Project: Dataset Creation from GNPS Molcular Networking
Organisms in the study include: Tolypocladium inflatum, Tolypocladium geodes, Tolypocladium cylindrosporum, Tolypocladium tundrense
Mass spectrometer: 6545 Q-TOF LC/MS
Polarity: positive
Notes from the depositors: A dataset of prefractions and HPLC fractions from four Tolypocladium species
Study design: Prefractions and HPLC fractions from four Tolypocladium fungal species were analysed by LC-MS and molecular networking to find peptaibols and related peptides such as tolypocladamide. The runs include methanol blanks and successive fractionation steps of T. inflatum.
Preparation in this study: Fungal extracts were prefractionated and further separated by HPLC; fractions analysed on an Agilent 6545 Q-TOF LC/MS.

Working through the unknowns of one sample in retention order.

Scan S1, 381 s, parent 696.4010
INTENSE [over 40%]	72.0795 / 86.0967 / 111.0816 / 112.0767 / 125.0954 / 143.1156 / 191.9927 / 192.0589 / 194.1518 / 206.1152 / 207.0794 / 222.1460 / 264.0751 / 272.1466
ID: By mass alone: 86.0967 C5H12N+. Formula: undetermined. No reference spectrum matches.

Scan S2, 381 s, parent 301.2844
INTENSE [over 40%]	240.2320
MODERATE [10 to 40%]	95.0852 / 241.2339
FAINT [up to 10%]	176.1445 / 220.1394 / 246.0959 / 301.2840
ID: Likely lauramidopropyl dimethylamine oxide, CCCCCCCCCCCC(=O)NCCC[N+](C)(C)[O-] or a close isomer (C17H36N2O2, [M+H]+). Likely class: Fatty Acyls. (p = 0.75).
Peaks: 301.2840 = precursor | 240.2320 = C15H30NO+ (C2H7NO lost) | 95.0852 = C7H11+
Chance of each structure for C17H36N2O2 [M+H]+: 75% lauramidopropyl dimethylamine oxide, CCCCCCCCCCCC(=O)NCCC[N+](C)(C)[O-] | 25% none of these

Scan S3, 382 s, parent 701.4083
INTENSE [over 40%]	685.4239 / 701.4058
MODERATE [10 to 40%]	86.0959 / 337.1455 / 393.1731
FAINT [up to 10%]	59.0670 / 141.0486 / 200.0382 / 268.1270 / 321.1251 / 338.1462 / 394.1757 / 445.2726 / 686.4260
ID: By mass alone: 86.0959 C5H12N+. Formula: undetermined. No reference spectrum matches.

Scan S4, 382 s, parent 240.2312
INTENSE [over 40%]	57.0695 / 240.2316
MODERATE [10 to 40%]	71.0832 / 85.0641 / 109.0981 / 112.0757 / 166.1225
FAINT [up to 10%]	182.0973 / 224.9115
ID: Ion formula probably C15H30NO+. Possibly formed in the source. (p = 0.73).
Peaks: 240.2316 = precursor | 112.0757 = C6H10NO+ | 85.0641 = C5H9O+ | 57.0695 = C4H9+

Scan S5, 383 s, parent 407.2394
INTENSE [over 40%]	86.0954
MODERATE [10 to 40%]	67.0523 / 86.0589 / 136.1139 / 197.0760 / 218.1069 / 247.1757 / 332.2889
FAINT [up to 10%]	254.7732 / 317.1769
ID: By mass alone: 86.0954 C5H12N+, 86.0589 C4H8NO+. Formula: undetermined. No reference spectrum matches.

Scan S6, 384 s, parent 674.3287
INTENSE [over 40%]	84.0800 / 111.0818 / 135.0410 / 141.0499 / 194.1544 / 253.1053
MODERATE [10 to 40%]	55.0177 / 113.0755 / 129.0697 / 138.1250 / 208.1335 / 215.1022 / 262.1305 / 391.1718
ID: By mass alone: 129.0697 C10H9+, 84.0800 C5H10N+, 55.0177 C3H3O+. Formula: undetermined. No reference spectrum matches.

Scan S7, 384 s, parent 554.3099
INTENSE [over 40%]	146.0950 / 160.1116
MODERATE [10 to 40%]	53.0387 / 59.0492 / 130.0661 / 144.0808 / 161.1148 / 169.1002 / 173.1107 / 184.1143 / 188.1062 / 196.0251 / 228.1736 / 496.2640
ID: By mass alone: 169.1002 C13H13+, 160.1116 C11H14N+, 144.0808 C10H10N+, 59.0492 C3H7O+, 53.0387 C4H5+. Formula: undetermined. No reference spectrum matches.

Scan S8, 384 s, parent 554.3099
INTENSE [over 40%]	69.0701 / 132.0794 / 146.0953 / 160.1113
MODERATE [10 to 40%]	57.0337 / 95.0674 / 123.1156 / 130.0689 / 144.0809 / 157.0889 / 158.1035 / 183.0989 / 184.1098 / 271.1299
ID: By mass alone: 160.1113 C11H14N+, 144.0809 C10H10N+, 69.0701 C5H9+, 57.0337 C3H5O+. Formula: undetermined. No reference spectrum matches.

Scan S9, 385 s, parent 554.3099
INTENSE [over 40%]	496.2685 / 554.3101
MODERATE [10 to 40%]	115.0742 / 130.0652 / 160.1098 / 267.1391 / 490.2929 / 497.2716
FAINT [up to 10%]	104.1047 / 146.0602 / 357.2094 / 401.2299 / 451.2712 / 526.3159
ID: Losses from the precursor: CO to 526.3159, CH2O2 + H2O to 490.2929. By mass alone: 130.0652 C9H8N+. Formula: undetermined. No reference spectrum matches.

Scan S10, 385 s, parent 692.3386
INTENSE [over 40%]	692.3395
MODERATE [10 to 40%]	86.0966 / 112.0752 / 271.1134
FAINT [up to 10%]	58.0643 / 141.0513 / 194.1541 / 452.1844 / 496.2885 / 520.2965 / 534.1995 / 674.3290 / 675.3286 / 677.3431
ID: Losses from the precursor: H2O to 674.3290. By mass alone: 86.0966 C5H12N+, 58.0643 C3H8N+. Formula: undetermined. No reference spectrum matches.

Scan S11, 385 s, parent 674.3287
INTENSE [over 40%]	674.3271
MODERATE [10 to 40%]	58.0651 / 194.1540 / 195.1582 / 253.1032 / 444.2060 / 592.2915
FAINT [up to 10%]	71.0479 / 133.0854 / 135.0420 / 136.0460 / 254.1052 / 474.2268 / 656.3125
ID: By mass alone: 58.0651 C3H8N+. Formula: undetermined. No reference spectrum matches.

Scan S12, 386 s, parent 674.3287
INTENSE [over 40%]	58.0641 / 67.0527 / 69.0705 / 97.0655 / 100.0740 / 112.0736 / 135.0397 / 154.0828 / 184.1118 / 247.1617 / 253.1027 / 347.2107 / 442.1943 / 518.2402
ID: By mass alone: 97.0655 C6H9O+, 69.0705 C5H9+, 58.0641 C3H8N+. Formula: undetermined. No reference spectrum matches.

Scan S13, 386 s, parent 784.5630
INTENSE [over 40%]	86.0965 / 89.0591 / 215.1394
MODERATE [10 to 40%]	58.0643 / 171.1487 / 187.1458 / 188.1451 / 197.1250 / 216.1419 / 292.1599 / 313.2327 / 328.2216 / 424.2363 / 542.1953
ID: By mass alone: 89.0591 C4H9O2+, 86.0965 C5H12N+, 58.0643 C3H8N+. Formula: undetermined. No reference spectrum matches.

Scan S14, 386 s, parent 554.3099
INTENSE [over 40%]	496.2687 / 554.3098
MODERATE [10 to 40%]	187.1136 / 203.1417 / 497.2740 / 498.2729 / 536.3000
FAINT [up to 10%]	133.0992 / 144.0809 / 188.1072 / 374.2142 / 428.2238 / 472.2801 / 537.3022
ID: Losses from the precursor: H2O to 536.3000. By mass alone: 144.0809 C10H10N+. Formula: undetermined. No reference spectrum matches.

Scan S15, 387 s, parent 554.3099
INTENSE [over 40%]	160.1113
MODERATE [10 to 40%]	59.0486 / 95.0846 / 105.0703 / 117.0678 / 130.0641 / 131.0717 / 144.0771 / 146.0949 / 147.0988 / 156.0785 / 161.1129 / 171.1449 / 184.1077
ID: By mass alone: 160.1113 C11H14N+, 130.0641 C9H8N+, 105.0703 C8H9+, 95.0846 C7H11+, 59.0486 C3H7O+. Formula: undetermined. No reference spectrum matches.

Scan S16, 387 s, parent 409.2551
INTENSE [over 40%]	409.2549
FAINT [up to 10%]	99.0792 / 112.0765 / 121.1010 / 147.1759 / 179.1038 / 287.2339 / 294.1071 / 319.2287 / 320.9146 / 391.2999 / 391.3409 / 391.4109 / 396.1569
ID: By mass alone: 121.1010 C9H13+, 112.0765 C6H10NO+. Formula: undetermined. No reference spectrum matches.

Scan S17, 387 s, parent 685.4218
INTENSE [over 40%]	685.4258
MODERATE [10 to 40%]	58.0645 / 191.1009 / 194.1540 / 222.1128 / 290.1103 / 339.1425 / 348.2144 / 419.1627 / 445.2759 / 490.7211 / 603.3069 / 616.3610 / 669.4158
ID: By mass alone: 58.0645 C3H8N+. Formula: undetermined. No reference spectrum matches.

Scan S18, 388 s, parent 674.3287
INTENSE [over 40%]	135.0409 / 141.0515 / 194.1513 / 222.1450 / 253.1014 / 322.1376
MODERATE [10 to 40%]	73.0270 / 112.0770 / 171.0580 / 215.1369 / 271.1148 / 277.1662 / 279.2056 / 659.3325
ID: Formula: undetermined. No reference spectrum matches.

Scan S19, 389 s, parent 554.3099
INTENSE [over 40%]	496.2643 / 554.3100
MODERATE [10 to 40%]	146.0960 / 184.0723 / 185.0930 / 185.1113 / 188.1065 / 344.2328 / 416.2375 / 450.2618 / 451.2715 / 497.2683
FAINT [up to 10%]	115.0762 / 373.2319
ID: By mass alone: 146.0960 C10H12N+, 115.0762 C6H11O2+. Formula: undetermined. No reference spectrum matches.

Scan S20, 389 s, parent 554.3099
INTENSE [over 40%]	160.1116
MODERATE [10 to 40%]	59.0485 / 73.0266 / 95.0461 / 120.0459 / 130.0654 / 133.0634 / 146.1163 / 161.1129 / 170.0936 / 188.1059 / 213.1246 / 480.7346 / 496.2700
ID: By mass alone: 160.1116 C11H14N+, 130.0654 C9H8N+, 59.0485 C3H7O+. Formula: undetermined. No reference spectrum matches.

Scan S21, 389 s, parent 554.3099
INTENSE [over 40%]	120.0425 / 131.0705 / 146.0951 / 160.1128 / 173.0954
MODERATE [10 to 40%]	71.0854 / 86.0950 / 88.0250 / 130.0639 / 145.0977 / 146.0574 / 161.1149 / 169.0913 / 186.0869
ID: By mass alone: 160.1128 C11H14N+, 131.0705 C6H11O3+, 71.0854 C5H11+. Formula: undetermined. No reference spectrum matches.

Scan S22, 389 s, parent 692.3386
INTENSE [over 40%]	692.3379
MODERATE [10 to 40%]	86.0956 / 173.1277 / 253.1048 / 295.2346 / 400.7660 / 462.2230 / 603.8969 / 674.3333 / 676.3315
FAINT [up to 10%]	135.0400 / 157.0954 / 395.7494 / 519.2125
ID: By mass alone: 86.0956 C5H12N+. Formula: undetermined. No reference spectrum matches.

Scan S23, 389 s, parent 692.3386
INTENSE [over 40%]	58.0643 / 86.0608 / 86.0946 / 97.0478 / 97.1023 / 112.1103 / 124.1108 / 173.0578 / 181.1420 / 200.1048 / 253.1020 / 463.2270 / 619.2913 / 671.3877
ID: By mass alone: 86.0608 C4H8NO+, 58.0643 C3H8N+. Formula: undetermined. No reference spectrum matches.

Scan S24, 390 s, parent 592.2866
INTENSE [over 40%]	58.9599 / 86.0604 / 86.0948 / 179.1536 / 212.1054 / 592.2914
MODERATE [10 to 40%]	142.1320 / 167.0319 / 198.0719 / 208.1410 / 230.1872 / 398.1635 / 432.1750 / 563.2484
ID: By mass alone: 86.0604 C4H8NO+. Formula: undetermined. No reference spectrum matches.

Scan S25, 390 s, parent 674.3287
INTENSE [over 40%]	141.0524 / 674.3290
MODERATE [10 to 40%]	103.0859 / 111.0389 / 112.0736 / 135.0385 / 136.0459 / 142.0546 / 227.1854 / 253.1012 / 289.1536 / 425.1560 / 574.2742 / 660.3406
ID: By mass alone: 103.0859 C4H11N2O+. Formula: undetermined. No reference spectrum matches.

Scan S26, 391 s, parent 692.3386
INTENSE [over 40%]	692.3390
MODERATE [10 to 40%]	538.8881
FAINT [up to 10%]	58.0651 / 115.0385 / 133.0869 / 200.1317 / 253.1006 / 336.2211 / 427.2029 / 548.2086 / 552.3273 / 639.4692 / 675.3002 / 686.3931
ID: By mass alone: 115.0385 C5H7O3+, 58.0651 C3H8N+. Formula: undetermined. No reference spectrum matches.

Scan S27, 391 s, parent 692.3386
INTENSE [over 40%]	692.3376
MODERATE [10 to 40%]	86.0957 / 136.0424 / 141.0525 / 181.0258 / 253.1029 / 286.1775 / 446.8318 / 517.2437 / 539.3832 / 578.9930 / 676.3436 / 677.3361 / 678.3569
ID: By mass alone: 86.0957 C5H12N+. Formula: undetermined. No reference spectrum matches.

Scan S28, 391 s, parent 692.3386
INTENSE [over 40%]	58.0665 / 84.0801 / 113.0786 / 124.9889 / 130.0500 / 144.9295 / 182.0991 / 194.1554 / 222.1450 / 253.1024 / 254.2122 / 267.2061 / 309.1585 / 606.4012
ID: By mass alone: 130.0500 C5H8NO3+, 84.0801 C5H10N+. Formula: undetermined. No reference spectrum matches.

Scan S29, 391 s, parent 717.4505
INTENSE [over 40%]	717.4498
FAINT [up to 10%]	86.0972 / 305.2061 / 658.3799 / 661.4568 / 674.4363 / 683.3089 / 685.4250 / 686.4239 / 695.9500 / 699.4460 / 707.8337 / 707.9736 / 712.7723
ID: Losses from the precursor: CH4O to 685.4250, C3H9N to 658.3799. By mass alone: 86.0972 C5H12N+. Formula: undetermined. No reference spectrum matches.
